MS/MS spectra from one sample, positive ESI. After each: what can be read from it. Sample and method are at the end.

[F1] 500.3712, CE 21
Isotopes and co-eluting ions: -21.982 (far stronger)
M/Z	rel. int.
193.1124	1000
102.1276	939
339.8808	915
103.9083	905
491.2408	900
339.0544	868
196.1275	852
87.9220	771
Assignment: Tentative composition C29H51NNaO4+. This ion alone may not settle the call. Some main peaks are unassigned, so the spectrum may be mixed. tR 26.8 min.

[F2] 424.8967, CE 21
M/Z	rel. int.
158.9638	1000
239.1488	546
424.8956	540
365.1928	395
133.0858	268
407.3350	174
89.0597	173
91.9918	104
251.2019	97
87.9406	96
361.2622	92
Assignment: Formula: undetermined. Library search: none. The spectrum may be mixed. tR 26.8 min.

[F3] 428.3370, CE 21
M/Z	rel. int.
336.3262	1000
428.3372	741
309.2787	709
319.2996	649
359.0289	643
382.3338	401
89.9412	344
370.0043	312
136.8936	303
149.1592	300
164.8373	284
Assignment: Tentative composition C24H46NO5+. tR 26.8 min.

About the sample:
Organism: Homo sapiens; human cytomegalovirus
MS platform: Thermo Orbitrap Exploris 240
Study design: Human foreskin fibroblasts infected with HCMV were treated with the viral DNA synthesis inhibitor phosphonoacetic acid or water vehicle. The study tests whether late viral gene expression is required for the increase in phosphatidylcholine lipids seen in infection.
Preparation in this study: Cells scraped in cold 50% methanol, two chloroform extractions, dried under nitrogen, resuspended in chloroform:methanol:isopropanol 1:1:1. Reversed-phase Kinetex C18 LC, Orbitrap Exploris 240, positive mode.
Material: cultured primary fibroblast cells
Method: positive mode, reversed phase C18
Strain: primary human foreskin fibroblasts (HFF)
Time: 72 hours post infection
Dose: 100 ug/mL
Treatment: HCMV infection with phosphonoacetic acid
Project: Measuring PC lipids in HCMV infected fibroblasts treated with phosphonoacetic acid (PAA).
